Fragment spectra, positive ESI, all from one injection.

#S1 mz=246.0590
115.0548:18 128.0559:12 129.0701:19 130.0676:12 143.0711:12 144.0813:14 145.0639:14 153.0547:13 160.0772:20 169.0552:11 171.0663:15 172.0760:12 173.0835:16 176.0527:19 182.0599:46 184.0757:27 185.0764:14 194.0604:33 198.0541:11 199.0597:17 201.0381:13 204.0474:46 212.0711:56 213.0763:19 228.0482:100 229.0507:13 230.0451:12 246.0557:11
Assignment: Ion C13H12NO2S+, likely [M+H]+ of C13H11NO2S; structure open. Retention time: 4.2 min.
Peaks:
  115.0548 C9H7+
  129.0701 C10H9+
  144.0813 C10H10N+
  145.0639 C10H9O+
  172.0760 C11H10NO+ loss of C2H2OS
  173.0835 C11H11NO+•
  176.0527 C10H10NS+ loss of C3H2O2
  182.0599 C12H8NO+ loss of CH4OS
  184.0757 C12H10NO+ loss of CH2OS
  194.0604 C13H8NO+ loss of H4OS
  198.0541 C12H8NO2+ loss of CH4S
  201.0381 C12H9OS+ loss of CH3NO
  204.0474 C11H10NOS+ loss of C2H2O
  212.0711 C13H10NO2+ loss of H2S
  228.0482 C13H10NOS+ loss of H2O
  246.0557 precursor

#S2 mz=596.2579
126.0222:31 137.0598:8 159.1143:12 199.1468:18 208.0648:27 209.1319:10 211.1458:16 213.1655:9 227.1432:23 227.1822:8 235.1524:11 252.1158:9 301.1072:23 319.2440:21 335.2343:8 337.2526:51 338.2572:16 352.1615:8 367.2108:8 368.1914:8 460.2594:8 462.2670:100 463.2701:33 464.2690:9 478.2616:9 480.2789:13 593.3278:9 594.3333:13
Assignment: Tentatively 3-Sulfocholyltaurine, CC(CCC(=O)NCCS(=O)(=O)O)C1CCC2C3C(O)CC4CC(OS(=O)(=O)O)CCC4(C)C3CC(O)C12C or a related isomer (C26H45NO10S2, [M+H]+). Class: Steroids and steroid derivatives. Retention time: 4.4 min.
Peaks:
  126.0222 C2H8NO3S+
  137.0598 C8H9O2+
  208.0648 C7H14NO4S+
  209.1319 C16H17+
  227.1432 C16H19O+
  227.1822 C14H27S+
  235.1524 C15H23S+
  337.2526 C24H33O+
  460.2594 C19H42NO9S+
  462.2670 C22H40NO9+
Structure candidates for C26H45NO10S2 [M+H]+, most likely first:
  0.40 3-Sulfocholyltaurine, CC(CCC(=O)NCCS(=O)(=O)O)C1CCC2C3C(O)CC4CC(OS(=O)(=O)O)CCC4(C)C3CC(O)C12C
  0.13 CC(CCC(=O)NCCS(=O)(=O)O)C1CCC2C3C(OS(=O)(=O)O)CC4CC(O)CCC4(C)C3CC(O)C12C
  0.06 CC(CCC(=O)NCCS(=O)(=O)O)C1CCC2C3C(OS(=O)(=O)O)C(O)C4CC(O)CCC4(C)C3CCC12C
  0.41 something else

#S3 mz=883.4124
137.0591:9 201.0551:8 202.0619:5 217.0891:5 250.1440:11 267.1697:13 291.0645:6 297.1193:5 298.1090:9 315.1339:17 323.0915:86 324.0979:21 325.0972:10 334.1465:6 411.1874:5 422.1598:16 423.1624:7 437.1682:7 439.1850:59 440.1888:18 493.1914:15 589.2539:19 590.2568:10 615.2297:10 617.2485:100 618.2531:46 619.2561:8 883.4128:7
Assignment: Tentatively Velpatasvir, COCC1CC(c2ncc(-c3ccc4c(c3)COc3cc5c(ccc6nc(C7CCC(C)N7C(=O)C(NC(=O)OC)C(C)C)[nH]c65)cc3-4)[nH]2)N(C(=O)C(NC(=O)OC)c2ccccc2)C1 (C49H54N8O8, [M+H]+). Another ion of the same compound would help confirm this. Retention time: 4.3 min.
Peaks:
  137.0591 C8H9O2+
  201.0551 C12H9O3+
  202.0619 C10H8N3O2+
  250.1440 C14H20NO3+
  334.1465 C10H20N7O6+
  883.4128 precursor

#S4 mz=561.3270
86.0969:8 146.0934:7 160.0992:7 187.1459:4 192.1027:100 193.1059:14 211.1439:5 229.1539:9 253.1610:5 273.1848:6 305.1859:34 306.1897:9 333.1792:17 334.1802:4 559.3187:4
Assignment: Ion formula probably C29H45N4O7+. Retention time: 4.0 min.
Peaks:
  86.0969 C5H12N+
  146.0934 C5H12N3O2+
  192.1027 C11H14NO2+
  211.1439 C11H19N2O2+
  229.1539 C11H21N2O3+
  273.1848 C18H25O2+
  305.1859 C17H25N2O3+

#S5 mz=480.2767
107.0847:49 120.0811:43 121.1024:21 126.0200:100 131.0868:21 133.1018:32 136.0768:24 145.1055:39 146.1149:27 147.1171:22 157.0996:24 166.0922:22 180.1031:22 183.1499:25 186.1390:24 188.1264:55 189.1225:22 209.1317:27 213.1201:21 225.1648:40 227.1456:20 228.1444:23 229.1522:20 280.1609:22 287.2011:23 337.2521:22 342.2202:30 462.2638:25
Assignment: Ion formula probably C26H42NO5S+. Retention time: 4.0 min.
Peaks:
  107.0847 C8H11+
  120.0811 C8H10N+
  121.1024 C9H13+
  131.0868 C10H11+
  133.1018 C10H13+
  136.0768 C8H10NO+
  145.1055 C8H17S+
  147.1171 C11H15+
  180.1031 C10H14NO2+
  209.1317 C16H17+
  225.1648 C17H21+
  227.1456 C13H23OS+
  287.2011 C19H27O2+
  337.2521 C24H33O+
  342.2202 C25H28N+

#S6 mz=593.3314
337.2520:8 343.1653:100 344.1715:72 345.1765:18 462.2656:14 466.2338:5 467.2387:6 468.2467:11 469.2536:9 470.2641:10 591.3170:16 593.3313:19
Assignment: Ion C33H45N4O6+, likely [M+H]+ of C33H44N4O6; structure open. Class: Tetrapyrroles and derivatives. Retention time: 4.2 min.
Peaks:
  337.2520 C24H33O+
  343.1653 C19H23N2O4+
  462.2656 C29H36NO4+
  466.2338 C26H32N3O5+
  468.2467 C26H34N3O5+
  470.2641 C26H36N3O5+
  593.3313 precursor
Structure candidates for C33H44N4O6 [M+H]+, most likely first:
  0.12 CCC1=C(C)C(=O)NC1CC1=NC(=Cc2[nH]c(CC3NC(=O)C(CC)C3C)c(C)c2CCC(=O)O)C(CCC(=O)O)=C1C (in silico)
  0.04 CCC=C(C)C(Cc1[nH]c(C=C2N=C(CC3NC(=O)C(C)=C3CC)C(C)=C2CCC(=O)O)c(CCC(=O)O)c1C)NC=O
  0.84 something else

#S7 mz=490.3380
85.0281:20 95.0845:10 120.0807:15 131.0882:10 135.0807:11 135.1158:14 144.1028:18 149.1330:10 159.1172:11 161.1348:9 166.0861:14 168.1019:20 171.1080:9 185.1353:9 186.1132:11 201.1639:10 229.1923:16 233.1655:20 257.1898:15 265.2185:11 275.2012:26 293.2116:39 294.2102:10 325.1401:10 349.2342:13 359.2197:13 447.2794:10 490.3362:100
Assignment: Fragments with one fitting formula: 159.1172 C12H15+, 149.1330 C11H17+, 144.1028 C7H14NO2+, 120.0807 C8H10N+, 85.0281 C4H5O2+. Retention time: 4.1 min.

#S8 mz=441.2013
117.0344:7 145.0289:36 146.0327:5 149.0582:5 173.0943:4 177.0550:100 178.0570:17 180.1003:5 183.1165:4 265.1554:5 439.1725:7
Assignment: [M+H]+ of C24H28N2O6, probably Diferuloyl putrescine, COc1cc(C=CC(=O)NCCCCNC(=O)C=Cc2ccc(O)c(OC)c2)ccc1O. Class: Cinnamic acids and derivatives. Retention time: 4.0 min.
Peaks:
  117.0344 C8H5O+
  145.0289 C9H5O2+
  177.0550 C10H9O3+ feruloyl acylium
  183.1165 C14H15+
  265.1554 C14H21N2O3+ from *NCCCCNC(=O)C=Cc1ccc(O)c(OC)c1
Structure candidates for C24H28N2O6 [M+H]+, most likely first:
  0.80 Diferuloyl putrescine, COc1cc(C=CC(=O)NCCCCNC(=O)C=Cc2ccc(O)c(OC)c2)ccc1O
  0.20 something else

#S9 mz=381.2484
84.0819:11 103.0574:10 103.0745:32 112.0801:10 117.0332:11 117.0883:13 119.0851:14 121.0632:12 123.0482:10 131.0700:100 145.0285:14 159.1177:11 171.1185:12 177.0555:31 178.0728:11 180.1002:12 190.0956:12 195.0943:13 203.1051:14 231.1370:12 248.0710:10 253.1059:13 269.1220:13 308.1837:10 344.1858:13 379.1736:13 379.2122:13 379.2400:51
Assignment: Fragments with one fitting formula: 159.1177 C12H15+, 119.0851 C9H11+, 84.0819 C5H10N+. Retention time: 4.3 min.

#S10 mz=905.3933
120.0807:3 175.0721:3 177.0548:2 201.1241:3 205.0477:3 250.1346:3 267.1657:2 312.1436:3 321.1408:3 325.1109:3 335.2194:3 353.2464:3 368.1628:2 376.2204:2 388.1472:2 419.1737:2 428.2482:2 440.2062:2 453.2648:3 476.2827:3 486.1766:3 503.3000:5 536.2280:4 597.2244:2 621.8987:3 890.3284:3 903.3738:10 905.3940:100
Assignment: Ion formula probably C49H54N8NaO8+. A better scan would help confirm this. Retention time: 4.3 min.
Peaks:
  120.0807 C8H10N+
  177.0548 C10H9O3+
  250.1346 C16H16N3+
  905.3940 precursor

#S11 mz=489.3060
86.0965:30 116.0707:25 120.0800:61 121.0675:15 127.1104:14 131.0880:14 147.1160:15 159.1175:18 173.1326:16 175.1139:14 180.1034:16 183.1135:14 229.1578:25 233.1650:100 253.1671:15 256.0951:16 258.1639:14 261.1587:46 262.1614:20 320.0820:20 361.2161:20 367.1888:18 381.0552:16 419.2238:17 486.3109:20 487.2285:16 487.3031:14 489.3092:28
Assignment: Ion formula probably C26H41N4O5+. Retention time: 4.3 min.
Peaks:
  86.0965 C5H12N+
  116.0707 C5H10NO2+
  120.0800 C8H10N+
  147.1160 C11H15+
  159.1175 C12H15+
  173.1326 C13H17+
  183.1135 C9H15N2O2+
  233.1650 C14H21N2O+
  253.1671 C12H21N4O2+
  256.0951 C13H12N4O2+•
  261.1587 C15H21N2O2+
  367.1888 C23H27O4+

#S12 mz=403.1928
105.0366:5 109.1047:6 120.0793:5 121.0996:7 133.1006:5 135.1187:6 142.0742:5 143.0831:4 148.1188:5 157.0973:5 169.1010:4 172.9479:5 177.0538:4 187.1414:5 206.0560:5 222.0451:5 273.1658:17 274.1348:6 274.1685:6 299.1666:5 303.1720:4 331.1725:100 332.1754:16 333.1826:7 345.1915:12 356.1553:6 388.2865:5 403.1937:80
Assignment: Ion C17H32NaO9+, likely [M+Na]+ of C17H32O9; structure open. A better scan would help confirm this. Retention time: 4.1 min.
Peaks:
  133.1006 C10H13+
  169.1010 C13H13+
  177.0538 C10H9O3+
  273.1658 C12H26NaO5+
  331.1725 C14H28NaO7+ loss of C3H4O2
  345.1915 C17H29O7+ loss of H3NaO2
  403.1937 precursor
Structure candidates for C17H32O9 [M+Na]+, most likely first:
  0.17 C=CCOCCOCCOCCOCCOCCOCCOCC(=O)O
  0.11 C=COCCOCCOCCOCCOCCOCCOCCC(=O)O
  0.03 C=CC(=O)OCCOCCOCCOCCOCCOCCOCCO
  0.69 something else

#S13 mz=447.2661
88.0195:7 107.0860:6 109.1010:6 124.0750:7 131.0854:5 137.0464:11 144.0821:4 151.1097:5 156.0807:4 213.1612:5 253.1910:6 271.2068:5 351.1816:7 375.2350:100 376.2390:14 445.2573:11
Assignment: Fragments with one fitting formula: 131.0854 C10H11+, 109.1010 C8H13+, 107.0860 C8H11+. Retention time: 4.3 min.

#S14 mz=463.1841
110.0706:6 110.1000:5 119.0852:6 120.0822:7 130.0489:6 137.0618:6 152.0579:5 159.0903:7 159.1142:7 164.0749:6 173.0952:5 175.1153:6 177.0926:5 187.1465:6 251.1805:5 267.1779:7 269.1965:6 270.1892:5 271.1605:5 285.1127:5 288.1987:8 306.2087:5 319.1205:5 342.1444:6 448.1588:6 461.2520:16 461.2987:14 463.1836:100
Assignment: The ion is C24H28N2NaO6+. Another ion of the same compound would help confirm this. Retention time: 4.1 min.
Peaks:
  119.0852 C9H11+
  130.0489 C5H8NO3+
  152.0579 C7H8N2O2+•
  159.0903 C8H12N2Na+
  173.0952 C12H13O+
  251.1805 C19H23+
  285.1127 C17H17O4+
  448.1588 C23H25N2NaO6+•
  463.1836 precursor

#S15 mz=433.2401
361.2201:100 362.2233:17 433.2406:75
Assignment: Ion formula probably C19H38NaO9+. Retention time: 4.1 min.
Structure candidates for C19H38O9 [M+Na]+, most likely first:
  0.22 CCCCOCCOCCOCCOCCOCCOCCOCCC(=O)O
  0.78 something else

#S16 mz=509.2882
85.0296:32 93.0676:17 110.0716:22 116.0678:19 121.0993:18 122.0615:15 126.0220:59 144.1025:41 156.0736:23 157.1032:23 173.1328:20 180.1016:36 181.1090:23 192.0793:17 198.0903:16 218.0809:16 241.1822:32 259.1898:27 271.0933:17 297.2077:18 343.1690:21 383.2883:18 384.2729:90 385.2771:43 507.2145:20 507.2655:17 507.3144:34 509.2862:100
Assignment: Fragments with one fitting formula: 173.1328 C13H17+, 144.1025 C7H14NO2+, 85.0296 C4H5O2+. Retention time: 4.2 min.

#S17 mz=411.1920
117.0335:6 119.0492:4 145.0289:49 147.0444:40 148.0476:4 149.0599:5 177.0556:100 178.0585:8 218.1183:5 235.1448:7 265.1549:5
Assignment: [M+H]+ of C23H26N2O5, probably COc1cc(C=CC(=O)NCCCCNC(=O)C=Cc2ccc(O)cc2)ccc1O. Class: Cinnamic acids and derivatives. Retention time: 4.0 min.
Peaks:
  117.0335 C8H5O+
  119.0492 C8H7O+ from *C=Cc1ccc(O)cc1
  145.0289 C9H5O2+
  147.0444 C9H7O2+ coumaroyl acylium
  149.0599 C9H9O2+
  177.0556 C10H9O3+ feruloyl acylium
  218.1183 C13H16NO2+ from *CCCCNC(=O)C=Cc1ccc(O)cc1
  235.1448 C13H19N2O2+ from *NCCCCNC(=O)C=Cc1ccc(O)cc1
  265.1549 C14H21N2O3+
Structure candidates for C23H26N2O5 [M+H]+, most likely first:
  0.73 COc1cc(C=CC(=O)NCCCCNC(=O)C=Cc2ccc(O)cc2)ccc1O
  0.04 Coumaroyl feruloylputrescine, COc1cc(C=CC(=O)N(CCCCN)C(=O)C=Cc2ccc(O)cc2)ccc1O
  0.23 something else

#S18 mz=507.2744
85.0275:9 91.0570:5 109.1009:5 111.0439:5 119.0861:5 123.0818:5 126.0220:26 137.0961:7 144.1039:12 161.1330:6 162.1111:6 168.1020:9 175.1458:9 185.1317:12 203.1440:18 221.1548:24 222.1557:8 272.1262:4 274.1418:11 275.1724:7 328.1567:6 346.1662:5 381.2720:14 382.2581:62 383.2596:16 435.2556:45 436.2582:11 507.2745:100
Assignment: Ion formula probably C23H43N2O8S+. Retention time: 4.0 min.
Peaks:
  85.0275 C4H5O2+
  91.0570 C4H11S+
  109.1009 C8H13+
  111.0439 C6H7O2+
  119.0861 C9H11+
  126.0220 C2H8NO3S+
  137.0961 C9H13O+
  161.1330 C12H17+
  168.1020 C9H14NO2+
  185.1317 C14H17+
  203.1440 C14H19O+
  221.1548 C14H21O2+
  328.1567 C16H26NO4S+
  346.1662 C16H28NO5S+
  382.2581 C21H36NO5+
  435.2556 C20H39N2O6S+ loss of C3H4O2
  507.2745 precursor

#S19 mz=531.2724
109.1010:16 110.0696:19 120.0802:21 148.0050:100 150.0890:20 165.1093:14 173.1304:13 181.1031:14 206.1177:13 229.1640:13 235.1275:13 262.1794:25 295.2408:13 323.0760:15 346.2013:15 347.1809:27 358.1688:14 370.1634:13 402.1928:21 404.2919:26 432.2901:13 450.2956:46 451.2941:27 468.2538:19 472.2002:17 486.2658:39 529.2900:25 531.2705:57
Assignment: Precursor loses C3H9N to 472.2002. Fragments with one fitting formula: 109.1010 C8H13+. Retention time: 4.2 min.

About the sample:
Sample origin: Mus musculus
MS platform: maXis
This injection: method: C18 reverse phase, positive ESI LC-MS/MS; treatment stage: Treatment; time: day of treatment: d2; material: feces; treatment: drinking water only (control)
MassIVE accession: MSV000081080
